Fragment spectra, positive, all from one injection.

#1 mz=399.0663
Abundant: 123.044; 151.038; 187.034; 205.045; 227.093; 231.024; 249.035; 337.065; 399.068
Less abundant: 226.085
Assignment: By mass alone: 123.044 C7H7O2+. Candidate ion formulas, none certain: C15H15N2O11+ (score 0.71, explains 82%). If right, neutral C15H14N2O11, [M+H]+. Retention 41 s.

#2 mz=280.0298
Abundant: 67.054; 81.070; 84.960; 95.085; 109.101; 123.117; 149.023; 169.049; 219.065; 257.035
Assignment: By mass alone: 67.054 C5H7+. Retention 41 s.

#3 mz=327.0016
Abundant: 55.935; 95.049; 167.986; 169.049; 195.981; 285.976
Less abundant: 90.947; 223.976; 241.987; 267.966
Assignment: Reads as inorganic or metal-containing ion. Retention 49 s.

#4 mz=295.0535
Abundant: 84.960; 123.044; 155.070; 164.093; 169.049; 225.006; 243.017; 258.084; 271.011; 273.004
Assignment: By mass alone: 169.049 C8H9O4+. Retention 50 s.

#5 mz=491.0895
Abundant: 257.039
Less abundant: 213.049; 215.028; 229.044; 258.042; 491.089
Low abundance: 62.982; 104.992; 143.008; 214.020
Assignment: Not annotated. Retention 54 s.

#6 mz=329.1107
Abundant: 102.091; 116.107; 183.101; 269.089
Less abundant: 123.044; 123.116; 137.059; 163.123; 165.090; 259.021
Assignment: Mass differences fit C2H4O2 to 269.089. By mass alone: 163.123 C10H15N2+, 123.116 C9H15+, 123.044 C7H7O2+, 116.107 C6H14NO+, 102.091 C5H12NO+. Retention 181 s.

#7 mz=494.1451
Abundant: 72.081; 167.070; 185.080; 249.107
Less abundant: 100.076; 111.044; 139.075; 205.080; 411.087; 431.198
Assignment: By mass alone: 167.070 C9H11O3+, 111.044 C6H7O2+, 100.076 C5H10NO+, 72.081 C4H10N+. Retention 194 s.

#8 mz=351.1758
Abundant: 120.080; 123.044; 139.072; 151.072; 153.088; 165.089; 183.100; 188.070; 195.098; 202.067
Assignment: By mass alone: 123.044 C7H7O2+, 120.080 C8H10N+. Often a marker: 120.080 (phenylalanine immonium); isomers are possible. Retention 198 s.

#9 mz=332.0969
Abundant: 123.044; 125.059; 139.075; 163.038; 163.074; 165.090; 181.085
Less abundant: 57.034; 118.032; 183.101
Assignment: By mass alone: 125.059 C7H9O2+, 123.044 C7H7O2+, 57.034 C3H5O+. Retention 202 s.

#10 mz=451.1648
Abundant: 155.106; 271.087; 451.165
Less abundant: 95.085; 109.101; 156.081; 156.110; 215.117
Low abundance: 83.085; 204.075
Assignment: By mass alone: 156.081 C11H10N+, 155.106 C9H15O2+, 109.101 C8H13+, 95.085 C7H11+, 83.085 C6H11+. Retention 267 s.

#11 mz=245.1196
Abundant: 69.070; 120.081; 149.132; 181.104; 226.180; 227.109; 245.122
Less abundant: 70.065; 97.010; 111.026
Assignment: Mass differences fit H2O to 227.109, CH2O2 + H2O to 181.104. By mass alone: 149.132 C11H17+, 69.070 C5H9+. Retention 270 s.

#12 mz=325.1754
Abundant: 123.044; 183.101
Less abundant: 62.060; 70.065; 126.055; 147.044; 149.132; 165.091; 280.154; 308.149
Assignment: Mass differences fit NH3 to 308.149. Candidate ion formulas, none certain: C16H25N2O5+ (score 0.88, explains 97%). If right, neutral C16H24N2O5, [M+H]+. Under C16H25N2O5+: fragment formulas: 308.149 C16H22NO5+, 183.101 C10H15O3+, 165.091 C10H13O2+, 126.055 C6H8NO2+, 123.044 C7H7O2+, 70.065 C4H8N+. Retention 272 s.

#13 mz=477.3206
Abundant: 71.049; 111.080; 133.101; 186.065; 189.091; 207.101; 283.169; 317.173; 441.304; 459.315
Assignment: By mass alone: 133.101 C10H13+, 111.080 C7H11O+, 71.049 C4H7O+. Retention 293 s.

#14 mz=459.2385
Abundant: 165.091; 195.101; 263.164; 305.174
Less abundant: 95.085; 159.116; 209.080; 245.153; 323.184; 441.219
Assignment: By mass alone: 159.116 C12H15+, 95.085 C7H11+. Retention 320 s.

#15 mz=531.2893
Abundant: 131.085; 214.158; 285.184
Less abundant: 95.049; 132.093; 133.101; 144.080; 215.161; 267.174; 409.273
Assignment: By mass alone: 144.080 C10H10N+, 133.101 C10H13+, 131.085 C10H11+, 95.049 C6H7O+. Candidate ion formulas, none certain: C25H43N2O10+ (score 0.50, explains 82%). Retention 338 s.

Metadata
Organism: Alternaria
Mass spectrometer: Q Exactive
Study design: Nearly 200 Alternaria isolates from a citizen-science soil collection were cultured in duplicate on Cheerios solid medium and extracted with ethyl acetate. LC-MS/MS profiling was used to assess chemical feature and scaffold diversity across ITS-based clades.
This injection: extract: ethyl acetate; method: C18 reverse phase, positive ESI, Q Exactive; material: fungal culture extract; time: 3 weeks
Data set: Chemical and Genetic Fungal Diversity
Keywords: LCMS, ALTERNARIA
